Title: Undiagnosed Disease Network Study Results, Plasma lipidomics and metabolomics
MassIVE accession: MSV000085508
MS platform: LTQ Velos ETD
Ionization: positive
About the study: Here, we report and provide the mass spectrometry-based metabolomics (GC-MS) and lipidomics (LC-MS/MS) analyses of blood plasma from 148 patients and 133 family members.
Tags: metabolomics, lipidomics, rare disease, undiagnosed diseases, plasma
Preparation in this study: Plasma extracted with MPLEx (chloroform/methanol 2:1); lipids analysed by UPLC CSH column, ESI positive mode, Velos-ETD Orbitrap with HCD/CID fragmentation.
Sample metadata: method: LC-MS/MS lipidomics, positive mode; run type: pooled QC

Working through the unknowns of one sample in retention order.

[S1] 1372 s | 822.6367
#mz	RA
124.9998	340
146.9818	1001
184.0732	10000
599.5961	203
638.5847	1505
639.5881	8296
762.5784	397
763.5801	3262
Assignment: Tentatively the lipid PC O-40:5 (C48H88NO7P, [M+H]+). Confidence 0.56.
Annotated peaks: 184.0732 C5H15NO4P+ | 638.5847 C43H76NO2+

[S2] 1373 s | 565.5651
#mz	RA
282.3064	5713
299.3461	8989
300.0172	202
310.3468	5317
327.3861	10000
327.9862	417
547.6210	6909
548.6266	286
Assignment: Best ion formula, uncertain: C36H73N2O2+. A better scan would help confirm this. Much of the strong signal is not assigned to this ion.

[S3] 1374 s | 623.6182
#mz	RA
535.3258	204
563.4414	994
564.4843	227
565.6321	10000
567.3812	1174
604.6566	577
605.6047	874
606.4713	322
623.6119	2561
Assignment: Likely inorganic or metal-containing ion. A better scan would help confirm this. Confidence 0.78.

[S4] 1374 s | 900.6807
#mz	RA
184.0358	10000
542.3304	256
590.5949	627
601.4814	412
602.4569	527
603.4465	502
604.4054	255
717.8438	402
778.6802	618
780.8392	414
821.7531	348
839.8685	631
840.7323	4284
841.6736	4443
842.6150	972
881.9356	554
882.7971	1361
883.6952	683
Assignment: Tentatively the lipid PC O-46:8 (C54H94NO7P, [M+H]+). A better scan would help confirm this. Confidence 0.68.
Annotated peaks: 184.0358 C4H11NO5P+

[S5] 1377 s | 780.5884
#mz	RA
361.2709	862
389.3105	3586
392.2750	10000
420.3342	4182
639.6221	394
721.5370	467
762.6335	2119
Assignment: Best ion formula, uncertain: C45H83NO7P+.

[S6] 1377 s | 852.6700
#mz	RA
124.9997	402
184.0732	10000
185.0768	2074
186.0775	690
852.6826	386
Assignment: Tentatively the lipid PC O-42:5 (C50H92NO7P, [M+H]+). What was isolated is the M+2 isotope of that ion. Confidence 0.69.

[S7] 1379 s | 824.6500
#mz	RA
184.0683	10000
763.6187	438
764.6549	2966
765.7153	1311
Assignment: Best ion formula, uncertain: C48H91NO7P+. Much of the strong signal is not assigned to this ion.

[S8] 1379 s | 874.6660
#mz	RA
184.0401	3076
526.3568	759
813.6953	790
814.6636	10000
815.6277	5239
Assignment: Best ion formula, uncertain: C52H93NO7P+. A better scan would help confirm this.

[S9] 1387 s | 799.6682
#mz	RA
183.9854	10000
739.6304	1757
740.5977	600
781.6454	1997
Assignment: Best ion formula, uncertain: C46H92N2O6P+. A better scan would help confirm this. Much of the strong signal is not assigned to this ion.

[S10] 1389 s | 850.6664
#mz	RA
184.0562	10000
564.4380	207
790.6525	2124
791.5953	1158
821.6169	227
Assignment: Best ion formula, uncertain: C50H93NO7P+. A better scan would help confirm this.

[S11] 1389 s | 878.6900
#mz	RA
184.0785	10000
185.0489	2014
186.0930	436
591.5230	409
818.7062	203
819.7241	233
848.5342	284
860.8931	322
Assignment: Best ion formula, uncertain: C52H95NO7P+. What was isolated is the M+2 isotope of that ion.

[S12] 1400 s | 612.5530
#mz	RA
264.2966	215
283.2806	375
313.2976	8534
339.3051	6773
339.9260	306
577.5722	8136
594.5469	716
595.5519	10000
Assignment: Ion formula C37H74NO5+; adduct and structure open. Class: Glycerolipids. A better scan would help confirm this. Confidence 0.92.
Annotated peaks: 594.5469 C37H72NO4+

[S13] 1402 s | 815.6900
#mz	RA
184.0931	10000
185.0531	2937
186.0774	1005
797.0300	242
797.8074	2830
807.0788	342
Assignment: Best ion formula, uncertain: C47H94N2O6P+. What was isolated is the M+2 isotope of that ion.

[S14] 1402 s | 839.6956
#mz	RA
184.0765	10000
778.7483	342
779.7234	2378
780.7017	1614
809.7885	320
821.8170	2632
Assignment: Tentatively the lipid SM 44:3;O2 (C49H95N2O6P, [M+H]+). Confidence 0.61.
Annotated peaks: 780.7017 C48H95NO4P+

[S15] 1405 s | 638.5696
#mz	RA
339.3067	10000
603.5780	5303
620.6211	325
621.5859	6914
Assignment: Likely inorganic or metal-containing ion. Confidence 0.80.
